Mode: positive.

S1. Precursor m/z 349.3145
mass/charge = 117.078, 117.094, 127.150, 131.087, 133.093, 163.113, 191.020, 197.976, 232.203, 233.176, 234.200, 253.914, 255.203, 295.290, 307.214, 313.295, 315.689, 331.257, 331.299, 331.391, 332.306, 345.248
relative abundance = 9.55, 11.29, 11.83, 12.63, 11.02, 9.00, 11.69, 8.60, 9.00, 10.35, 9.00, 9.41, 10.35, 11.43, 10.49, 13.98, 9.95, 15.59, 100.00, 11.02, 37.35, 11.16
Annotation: Ranked ion formulas (unconfirmed): C23H41O2+ 0.11. Losses from the precursor: 2 H2O to 313.295. Elutes at 405 s.

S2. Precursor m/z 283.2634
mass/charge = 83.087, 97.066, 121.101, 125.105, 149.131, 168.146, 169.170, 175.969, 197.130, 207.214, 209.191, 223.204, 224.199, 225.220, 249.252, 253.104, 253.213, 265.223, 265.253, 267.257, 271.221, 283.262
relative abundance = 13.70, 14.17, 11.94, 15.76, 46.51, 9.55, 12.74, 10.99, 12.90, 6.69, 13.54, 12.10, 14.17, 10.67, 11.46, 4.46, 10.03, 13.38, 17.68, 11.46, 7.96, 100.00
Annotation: Best ion formula, uncertain: C18H35O2+. Confidence 0.72. Elutes at 412 s.
Peak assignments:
- 283.262 C18H35O2+ precursor
- 265.253 C18H33O+ (H2O lost)
- 225.220 C15H29O+ (C3H6O lost)
- 223.204 C15H27O+ (C3H8O lost)
- 209.191 C14H25O+ (C4H10O lost)
- 149.131 C11H17+ (C7H18O2 lost)
- 121.101 C9H13+ (C9H22O2 lost)
- 97.066 C6H9O+ (C12H26O lost)
- 83.087 C6H11+

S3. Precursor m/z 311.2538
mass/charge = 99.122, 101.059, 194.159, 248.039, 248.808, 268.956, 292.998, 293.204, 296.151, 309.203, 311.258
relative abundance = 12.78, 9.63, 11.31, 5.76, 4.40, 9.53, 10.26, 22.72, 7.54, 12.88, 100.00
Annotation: Best ion formula, uncertain: C17H36NaO3+. This ion alone may not settle the call. Elutes at 416 s.

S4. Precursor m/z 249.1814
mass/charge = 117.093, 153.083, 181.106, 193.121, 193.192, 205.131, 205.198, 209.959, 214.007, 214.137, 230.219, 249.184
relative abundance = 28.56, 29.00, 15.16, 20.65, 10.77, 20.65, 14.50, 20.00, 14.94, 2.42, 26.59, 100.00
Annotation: Losses from the precursor: C4H8 to 193.121. By mass alone: 117.093 C6H13O2+. Elutes at 404 s.

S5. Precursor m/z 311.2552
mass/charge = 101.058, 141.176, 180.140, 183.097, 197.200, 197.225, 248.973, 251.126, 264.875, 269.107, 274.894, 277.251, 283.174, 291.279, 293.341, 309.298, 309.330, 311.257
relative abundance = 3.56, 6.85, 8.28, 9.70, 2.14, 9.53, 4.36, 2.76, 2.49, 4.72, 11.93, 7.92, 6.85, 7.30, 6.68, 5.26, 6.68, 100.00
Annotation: The ion is C17H36NaO3+. This ion alone may not settle the call. Elutes at 415 s.

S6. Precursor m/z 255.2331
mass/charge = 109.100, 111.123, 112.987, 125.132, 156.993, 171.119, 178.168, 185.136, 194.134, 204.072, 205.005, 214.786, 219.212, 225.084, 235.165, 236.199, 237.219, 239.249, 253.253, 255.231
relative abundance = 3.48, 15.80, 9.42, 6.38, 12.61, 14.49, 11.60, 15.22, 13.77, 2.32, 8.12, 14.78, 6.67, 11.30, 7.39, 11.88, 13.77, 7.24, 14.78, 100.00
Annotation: Best ion formula, uncertain: C16H31O2+. This scan alone may not settle the call. Much of the strong signal is not assigned to this ion. Elutes at 412 s.

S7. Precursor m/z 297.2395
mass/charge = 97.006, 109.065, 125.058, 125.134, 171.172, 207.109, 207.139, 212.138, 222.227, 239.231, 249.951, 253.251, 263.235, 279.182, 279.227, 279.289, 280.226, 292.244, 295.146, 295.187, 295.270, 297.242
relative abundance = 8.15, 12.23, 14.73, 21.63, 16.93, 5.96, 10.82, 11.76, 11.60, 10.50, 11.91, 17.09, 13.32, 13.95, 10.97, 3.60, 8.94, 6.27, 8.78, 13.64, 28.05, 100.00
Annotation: Best ion formula, uncertain: C18H33O3+. This scan alone may not settle the call. Elutes at 415 s.

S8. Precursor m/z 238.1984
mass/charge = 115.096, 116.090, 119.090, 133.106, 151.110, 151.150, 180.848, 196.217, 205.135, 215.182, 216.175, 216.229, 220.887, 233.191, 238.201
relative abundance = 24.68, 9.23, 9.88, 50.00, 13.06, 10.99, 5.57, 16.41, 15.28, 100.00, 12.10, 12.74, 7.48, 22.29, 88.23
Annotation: By mass alone: 115.096 C4H11N4+. Elutes at 401 s.

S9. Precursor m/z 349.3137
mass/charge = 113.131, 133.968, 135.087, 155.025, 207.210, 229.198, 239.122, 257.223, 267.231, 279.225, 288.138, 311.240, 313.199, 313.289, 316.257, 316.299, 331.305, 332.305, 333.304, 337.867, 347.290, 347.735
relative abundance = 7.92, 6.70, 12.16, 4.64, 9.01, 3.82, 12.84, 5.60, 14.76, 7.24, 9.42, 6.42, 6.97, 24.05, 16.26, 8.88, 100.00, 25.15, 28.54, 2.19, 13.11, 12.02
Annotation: Losses from the precursor: H2O to 331.305. By mass alone: 113.131 C8H17+. Elutes at 412 s.

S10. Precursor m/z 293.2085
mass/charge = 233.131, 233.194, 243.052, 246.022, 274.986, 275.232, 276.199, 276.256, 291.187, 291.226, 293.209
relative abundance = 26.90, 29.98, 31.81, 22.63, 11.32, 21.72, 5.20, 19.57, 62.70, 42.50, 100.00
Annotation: Best ion formula, uncertain: C18H29O3+. This scan alone may not settle the call. Much of the strong signal is not assigned to this ion. Elutes at 416 s.

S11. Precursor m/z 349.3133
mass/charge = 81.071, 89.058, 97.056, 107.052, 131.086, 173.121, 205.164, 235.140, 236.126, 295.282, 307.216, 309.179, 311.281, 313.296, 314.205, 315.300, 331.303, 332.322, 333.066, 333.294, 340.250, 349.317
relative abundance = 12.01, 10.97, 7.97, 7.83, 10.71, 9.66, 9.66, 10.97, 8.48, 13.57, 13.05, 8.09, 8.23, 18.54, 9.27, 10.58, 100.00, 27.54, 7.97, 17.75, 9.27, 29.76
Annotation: Ranked ion formulas (unconfirmed): C23H41O2+ 0.37. Losses from the precursor: H2O to 331.303, 3 H2O to 295.282. By mass alone: 81.071 C6H9+. Elutes at 407 s.

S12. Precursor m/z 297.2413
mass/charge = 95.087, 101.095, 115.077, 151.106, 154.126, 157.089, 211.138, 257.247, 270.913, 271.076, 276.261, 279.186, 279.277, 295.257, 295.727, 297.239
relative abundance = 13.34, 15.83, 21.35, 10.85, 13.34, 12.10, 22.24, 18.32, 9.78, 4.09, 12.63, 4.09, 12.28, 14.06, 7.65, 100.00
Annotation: Best ion formula, uncertain: C18H33O3+. This scan alone may not settle the call. Elutes at 408 s.

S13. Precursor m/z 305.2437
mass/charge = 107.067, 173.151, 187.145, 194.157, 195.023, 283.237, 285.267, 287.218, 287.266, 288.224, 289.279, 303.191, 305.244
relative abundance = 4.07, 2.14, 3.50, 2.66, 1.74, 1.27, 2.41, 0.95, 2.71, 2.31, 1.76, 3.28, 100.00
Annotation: Best ion formula, uncertain: C18H34NaO2+. This ion alone may not settle the call. Elutes at 416 s.

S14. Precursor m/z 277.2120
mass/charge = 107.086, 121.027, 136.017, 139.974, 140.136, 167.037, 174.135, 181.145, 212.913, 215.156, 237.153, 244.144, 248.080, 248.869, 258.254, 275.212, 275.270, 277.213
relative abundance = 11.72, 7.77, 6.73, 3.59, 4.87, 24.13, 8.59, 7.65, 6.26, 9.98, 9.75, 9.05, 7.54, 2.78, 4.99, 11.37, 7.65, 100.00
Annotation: Best ion formula, uncertain: C16H30NaO2+. This ion alone may not settle the call. Elutes at 411 s.

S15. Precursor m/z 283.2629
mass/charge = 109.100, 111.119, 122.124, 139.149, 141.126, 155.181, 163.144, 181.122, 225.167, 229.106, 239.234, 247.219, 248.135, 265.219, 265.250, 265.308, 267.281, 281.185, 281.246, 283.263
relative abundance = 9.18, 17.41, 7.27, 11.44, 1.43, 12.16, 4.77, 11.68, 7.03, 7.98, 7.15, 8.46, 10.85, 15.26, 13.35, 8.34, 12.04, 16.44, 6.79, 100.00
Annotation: The ion is C18H35O2+. This scan alone may not settle the call. Elutes at 406 s.

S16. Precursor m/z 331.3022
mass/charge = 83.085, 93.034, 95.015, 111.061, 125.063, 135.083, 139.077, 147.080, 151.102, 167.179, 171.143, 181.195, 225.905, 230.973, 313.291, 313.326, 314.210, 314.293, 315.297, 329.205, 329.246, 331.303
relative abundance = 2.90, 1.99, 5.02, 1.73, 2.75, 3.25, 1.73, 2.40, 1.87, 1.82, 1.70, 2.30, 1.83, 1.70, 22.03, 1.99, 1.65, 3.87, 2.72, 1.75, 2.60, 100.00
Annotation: Ranked ion formulas (unconfirmed): C23H39O+ 0.62. If C23H39O+: fragments: 313.291 C23H37+, 181.195 C13H25+, 167.179 C12H23+, 147.080 C10H11O+, 93.034 C6H5O+, 83.085 C6H11+. Losses from the precursor: H2O to 313.291. Elutes at 405 s.

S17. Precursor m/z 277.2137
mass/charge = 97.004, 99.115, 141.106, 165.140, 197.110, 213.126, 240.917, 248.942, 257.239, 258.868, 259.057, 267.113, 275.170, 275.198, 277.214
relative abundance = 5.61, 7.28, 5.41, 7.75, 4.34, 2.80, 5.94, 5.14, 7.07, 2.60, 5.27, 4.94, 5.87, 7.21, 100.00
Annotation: Best ion formula, uncertain: C18H29O2+. This scan alone may not settle the call. Elutes at 413 s.

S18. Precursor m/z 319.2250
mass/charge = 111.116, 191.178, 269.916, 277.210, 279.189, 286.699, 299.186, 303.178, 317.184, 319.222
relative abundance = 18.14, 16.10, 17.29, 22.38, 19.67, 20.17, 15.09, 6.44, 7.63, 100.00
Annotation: The ion is C18H32NaO3+. This ion alone may not settle the call. Elutes at 405 s.

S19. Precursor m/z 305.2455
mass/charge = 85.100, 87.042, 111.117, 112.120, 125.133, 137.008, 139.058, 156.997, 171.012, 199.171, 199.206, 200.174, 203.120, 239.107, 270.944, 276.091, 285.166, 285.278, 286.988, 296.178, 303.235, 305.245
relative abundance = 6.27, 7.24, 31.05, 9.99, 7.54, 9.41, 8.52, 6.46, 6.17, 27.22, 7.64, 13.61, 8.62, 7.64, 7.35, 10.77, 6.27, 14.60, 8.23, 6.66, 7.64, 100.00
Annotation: Best ion formula, uncertain: C18H34NaO2+. This ion alone may not settle the call. Elutes at 401 s.

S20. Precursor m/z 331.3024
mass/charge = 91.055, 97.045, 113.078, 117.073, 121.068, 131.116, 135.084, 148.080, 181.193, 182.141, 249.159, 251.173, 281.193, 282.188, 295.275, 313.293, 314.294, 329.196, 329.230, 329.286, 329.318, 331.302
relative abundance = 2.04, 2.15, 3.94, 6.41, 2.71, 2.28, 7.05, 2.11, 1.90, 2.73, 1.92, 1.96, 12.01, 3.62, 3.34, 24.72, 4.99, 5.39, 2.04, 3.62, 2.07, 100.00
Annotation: Losses from the precursor: H2O to 313.293. Elutes at 402 s.

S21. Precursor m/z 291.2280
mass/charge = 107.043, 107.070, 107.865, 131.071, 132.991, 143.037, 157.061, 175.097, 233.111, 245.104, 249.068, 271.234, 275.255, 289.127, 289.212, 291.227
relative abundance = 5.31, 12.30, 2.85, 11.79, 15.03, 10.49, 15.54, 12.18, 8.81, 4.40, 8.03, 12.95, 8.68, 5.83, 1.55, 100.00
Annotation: Best ion formula, uncertain: C17H32NaO2+. This ion alone may not settle the call. Elutes at 415 s.

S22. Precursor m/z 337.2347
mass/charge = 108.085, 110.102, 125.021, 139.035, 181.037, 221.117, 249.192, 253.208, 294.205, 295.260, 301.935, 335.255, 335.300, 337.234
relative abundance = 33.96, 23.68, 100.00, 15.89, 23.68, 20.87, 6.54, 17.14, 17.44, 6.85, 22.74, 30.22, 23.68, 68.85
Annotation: Best ion formula, uncertain: C18H34NaO4+. This ion alone may not settle the call. Elutes at 417 s.

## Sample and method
MS platform: maXis
Method: C18 reverse phase, ESI positive, maXis
Run type: blank
Title: Shiseido skin samples
MassIVE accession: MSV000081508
